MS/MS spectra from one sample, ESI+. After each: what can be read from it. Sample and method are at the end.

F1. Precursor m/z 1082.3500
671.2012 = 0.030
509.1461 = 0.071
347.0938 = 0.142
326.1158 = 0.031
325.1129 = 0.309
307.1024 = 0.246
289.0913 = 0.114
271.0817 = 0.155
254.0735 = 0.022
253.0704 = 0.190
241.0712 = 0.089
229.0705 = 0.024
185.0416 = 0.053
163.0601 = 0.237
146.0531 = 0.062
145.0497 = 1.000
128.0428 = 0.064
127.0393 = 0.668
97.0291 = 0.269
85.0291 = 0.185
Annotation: By mass alone: 127.0393 C6H7O3+, 97.0291 C5H5O2+, 85.0291 C4H5O2+. It comes off at 3.6 min.

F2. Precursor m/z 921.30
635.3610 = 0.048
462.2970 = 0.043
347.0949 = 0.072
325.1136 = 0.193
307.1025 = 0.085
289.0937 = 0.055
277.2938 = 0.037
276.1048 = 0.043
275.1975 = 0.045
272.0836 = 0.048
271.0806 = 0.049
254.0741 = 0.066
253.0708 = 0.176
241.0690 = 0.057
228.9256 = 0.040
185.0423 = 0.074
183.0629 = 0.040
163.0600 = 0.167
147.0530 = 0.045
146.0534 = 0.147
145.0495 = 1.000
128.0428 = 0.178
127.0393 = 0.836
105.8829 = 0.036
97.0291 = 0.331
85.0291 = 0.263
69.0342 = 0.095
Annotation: By mass alone: 127.0393 C6H7O3+, 97.0291 C5H5O2+, 85.0291 C4H5O2+, 69.0342 C4H5O+. It comes off at 3.7 min.

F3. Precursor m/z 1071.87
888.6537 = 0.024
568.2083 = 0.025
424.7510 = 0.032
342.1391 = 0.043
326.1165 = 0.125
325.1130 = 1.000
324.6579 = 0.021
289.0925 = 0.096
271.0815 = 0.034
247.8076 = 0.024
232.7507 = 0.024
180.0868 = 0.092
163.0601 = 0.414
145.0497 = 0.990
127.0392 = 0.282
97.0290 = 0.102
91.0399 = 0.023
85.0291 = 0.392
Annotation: By mass alone: 127.0392 C6H7O3+, 97.0290 C5H5O2+, 85.0291 C4H5O2+. It comes off at 3.5 min.

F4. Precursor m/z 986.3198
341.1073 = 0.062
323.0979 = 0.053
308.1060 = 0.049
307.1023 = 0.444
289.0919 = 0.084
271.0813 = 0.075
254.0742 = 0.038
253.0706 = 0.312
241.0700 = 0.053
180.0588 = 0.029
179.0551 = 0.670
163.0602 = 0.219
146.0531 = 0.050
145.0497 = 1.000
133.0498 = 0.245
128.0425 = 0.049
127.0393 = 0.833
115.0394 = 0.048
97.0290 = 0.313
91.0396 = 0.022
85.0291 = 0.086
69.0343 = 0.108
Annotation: By mass alone: 127.0393 C6H7O3+, 97.0290 C5H5O2+, 85.0291 C4H5O2+, 69.0343 C4H5O+. It comes off at 3.7 min.

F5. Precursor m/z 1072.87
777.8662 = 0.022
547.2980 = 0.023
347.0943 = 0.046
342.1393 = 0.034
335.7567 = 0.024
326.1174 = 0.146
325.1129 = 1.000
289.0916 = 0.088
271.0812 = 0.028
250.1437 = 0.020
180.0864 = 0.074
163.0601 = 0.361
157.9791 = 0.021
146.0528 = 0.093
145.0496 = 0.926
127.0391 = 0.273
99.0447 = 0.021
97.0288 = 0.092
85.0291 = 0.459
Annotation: By mass alone: 127.0391 C6H7O3+, 97.0288 C5H5O2+, 85.0291 C4H5O2+. It comes off at 3.5 min.

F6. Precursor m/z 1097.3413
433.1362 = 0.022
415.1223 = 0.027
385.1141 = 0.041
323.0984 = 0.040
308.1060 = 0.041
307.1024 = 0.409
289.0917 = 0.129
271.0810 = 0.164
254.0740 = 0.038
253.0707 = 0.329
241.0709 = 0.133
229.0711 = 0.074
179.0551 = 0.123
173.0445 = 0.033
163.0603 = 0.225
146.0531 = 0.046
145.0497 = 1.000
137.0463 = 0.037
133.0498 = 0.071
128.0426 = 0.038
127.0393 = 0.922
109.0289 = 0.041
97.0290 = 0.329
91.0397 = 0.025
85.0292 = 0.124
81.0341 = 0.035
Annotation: By mass alone: 127.0393 C6H7O3+, 97.0290 C5H5O2+, 85.0292 C4H5O2+. It comes off at 3.8 min.

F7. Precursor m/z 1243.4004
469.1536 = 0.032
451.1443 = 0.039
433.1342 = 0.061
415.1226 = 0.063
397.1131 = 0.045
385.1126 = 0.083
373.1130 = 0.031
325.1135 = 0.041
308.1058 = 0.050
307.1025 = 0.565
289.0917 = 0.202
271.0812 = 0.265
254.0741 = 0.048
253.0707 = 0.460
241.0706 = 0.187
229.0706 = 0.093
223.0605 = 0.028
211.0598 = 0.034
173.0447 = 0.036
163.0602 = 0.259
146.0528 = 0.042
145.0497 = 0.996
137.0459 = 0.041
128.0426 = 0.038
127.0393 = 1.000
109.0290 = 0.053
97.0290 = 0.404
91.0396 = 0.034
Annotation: By mass alone: 127.0393 C6H7O3+, 109.0290 C6H5O2+, 97.0290 C5H5O2+. It comes off at 3.8 min.

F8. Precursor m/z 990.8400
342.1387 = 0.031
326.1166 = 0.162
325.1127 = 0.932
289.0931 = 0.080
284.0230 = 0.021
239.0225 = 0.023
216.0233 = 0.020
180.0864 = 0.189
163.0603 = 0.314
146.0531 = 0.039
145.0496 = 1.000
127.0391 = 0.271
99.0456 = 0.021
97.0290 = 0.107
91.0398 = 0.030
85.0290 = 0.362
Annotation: By mass alone: 127.0391 C6H7O3+, 97.0290 C5H5O2+, 85.0290 C4H5O2+. It comes off at 3.5 min.

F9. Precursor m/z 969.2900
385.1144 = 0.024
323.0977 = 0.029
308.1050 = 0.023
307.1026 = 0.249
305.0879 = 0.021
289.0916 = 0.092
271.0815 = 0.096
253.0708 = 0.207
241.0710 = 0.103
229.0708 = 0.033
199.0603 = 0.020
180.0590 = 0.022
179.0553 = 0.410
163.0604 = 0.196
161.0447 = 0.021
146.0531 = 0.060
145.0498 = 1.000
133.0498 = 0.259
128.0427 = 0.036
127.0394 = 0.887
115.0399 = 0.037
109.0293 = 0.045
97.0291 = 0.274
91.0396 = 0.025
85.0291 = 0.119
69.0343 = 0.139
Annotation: By mass alone: 127.0394 C6H7O3+, 97.0291 C5H5O2+, 85.0291 C4H5O2+, 69.0343 C4H5O+. It comes off at 3.7 min.

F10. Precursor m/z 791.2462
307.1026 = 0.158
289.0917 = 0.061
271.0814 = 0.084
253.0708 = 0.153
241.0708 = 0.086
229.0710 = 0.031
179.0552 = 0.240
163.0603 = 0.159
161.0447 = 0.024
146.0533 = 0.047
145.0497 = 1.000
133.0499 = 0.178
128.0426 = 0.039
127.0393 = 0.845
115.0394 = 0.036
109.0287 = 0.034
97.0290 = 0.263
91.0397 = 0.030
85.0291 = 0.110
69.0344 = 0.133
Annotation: By mass alone: 127.0393 C6H7O3+, 97.0290 C5H5O2+, 85.0291 C4H5O2+, 69.0344 C4H5O+. It comes off at 3.8 min.

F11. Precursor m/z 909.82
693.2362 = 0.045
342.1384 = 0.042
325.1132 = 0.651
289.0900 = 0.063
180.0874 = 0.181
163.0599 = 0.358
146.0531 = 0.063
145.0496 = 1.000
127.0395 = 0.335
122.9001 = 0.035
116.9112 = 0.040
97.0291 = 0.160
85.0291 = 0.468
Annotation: By mass alone: 127.0395 C6H7O3+, 97.0291 C5H5O2+, 85.0291 C4H5O2+. It comes off at 3.4 min.

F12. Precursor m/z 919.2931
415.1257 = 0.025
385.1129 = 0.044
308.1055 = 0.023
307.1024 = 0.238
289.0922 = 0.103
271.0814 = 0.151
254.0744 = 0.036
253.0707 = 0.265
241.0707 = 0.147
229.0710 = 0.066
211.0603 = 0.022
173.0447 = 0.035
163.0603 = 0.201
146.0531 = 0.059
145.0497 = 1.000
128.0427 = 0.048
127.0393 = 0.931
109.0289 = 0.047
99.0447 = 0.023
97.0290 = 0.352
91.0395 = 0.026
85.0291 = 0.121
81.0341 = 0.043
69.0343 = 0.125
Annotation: By mass alone: 127.0393 C6H7O3+, 97.0290 C5H5O2+, 85.0291 C4H5O2+, 69.0343 C4H5O+. It comes off at 3.7 min.

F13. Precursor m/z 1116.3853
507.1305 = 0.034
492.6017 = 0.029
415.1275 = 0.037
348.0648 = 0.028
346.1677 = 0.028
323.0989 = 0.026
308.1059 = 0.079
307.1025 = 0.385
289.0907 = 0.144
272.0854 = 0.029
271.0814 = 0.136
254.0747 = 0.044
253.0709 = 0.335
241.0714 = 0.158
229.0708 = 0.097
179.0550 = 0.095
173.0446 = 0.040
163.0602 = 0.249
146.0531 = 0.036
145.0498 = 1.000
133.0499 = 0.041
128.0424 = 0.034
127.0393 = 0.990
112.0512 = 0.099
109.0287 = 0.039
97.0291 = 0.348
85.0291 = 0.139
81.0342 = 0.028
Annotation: By mass alone: 127.0393 C6H7O3+, 97.0291 C5H5O2+, 85.0291 C4H5O2+. It comes off at 3.7 min.

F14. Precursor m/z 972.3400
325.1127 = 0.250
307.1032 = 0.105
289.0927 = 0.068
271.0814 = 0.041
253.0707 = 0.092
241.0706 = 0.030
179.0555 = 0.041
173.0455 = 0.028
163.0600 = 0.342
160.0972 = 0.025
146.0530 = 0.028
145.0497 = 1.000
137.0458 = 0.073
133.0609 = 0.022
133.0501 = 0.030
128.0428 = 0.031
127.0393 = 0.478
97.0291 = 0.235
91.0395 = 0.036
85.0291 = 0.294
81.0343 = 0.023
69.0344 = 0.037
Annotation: By mass alone: 127.0393 C6H7O3+, 97.0291 C5H5O2+, 85.0291 C4H5O2+. It comes off at 3.7 min.

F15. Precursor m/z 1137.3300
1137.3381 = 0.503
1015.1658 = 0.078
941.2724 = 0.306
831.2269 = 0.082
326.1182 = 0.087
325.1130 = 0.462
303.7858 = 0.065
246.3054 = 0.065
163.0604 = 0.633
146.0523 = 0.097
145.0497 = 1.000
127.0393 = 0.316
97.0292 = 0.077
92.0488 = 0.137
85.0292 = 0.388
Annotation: By mass alone: 127.0393 C6H7O3+, 97.0292 C5H5O2+, 85.0292 C4H5O2+. It comes off at 3.4 min.

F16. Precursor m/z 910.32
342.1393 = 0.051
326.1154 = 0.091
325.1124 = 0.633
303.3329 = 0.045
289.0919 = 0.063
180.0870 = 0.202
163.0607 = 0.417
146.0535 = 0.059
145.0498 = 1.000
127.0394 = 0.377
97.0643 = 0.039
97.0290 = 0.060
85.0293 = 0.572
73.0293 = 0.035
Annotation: By mass alone: 163.0607 C6H11O5+, 127.0394 C6H7O3+, 97.0290 C5H5O2+, 85.0293 C4H5O2+. Often a marker: 163.0607 (hexose oxonium); isomers are possible. It comes off at 3.4 min.

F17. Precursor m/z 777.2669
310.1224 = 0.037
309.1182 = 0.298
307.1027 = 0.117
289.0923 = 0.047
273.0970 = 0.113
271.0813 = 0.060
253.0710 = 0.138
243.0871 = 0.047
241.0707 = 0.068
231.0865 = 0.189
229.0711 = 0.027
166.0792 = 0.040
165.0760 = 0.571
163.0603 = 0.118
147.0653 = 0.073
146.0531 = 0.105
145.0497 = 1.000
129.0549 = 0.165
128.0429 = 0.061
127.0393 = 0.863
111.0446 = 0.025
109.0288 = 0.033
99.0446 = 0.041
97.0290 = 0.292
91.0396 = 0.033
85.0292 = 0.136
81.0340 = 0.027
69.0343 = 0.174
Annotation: By mass alone: 129.0549 C6H9O3+, 127.0393 C6H7O3+, 97.0290 C5H5O2+, 85.0292 C4H5O2+, 69.0343 C4H5O+. It comes off at 3.8 min.

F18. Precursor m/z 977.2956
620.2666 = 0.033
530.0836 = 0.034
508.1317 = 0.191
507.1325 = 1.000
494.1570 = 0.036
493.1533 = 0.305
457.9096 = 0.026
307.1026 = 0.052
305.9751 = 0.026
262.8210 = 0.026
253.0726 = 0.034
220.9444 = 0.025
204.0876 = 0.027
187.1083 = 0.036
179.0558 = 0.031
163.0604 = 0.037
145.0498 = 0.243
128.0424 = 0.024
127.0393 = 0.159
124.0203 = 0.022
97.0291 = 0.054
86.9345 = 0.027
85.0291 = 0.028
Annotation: By mass alone: 127.0393 C6H7O3+, 97.0291 C5H5O2+. It comes off at 3.7 min.

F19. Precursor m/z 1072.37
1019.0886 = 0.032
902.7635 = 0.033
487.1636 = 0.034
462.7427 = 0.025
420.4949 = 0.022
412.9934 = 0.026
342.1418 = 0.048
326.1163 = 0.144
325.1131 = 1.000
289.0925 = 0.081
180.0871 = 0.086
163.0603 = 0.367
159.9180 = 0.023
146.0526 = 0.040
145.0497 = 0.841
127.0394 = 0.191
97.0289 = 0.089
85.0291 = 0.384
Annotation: By mass alone: 127.0394 C6H7O3+, 97.0289 C5H5O2+, 85.0291 C4H5O2+. It comes off at 3.5 min.

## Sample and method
Organism or sample type: Nostoc punctiforme
Acquired on: Q Exactive
Preparation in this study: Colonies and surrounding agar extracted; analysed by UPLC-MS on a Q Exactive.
Genotype: wild type
Strain: ATCC 29133 (PCC 73102)
Title: Nostoc punctiforme ATCC 29133
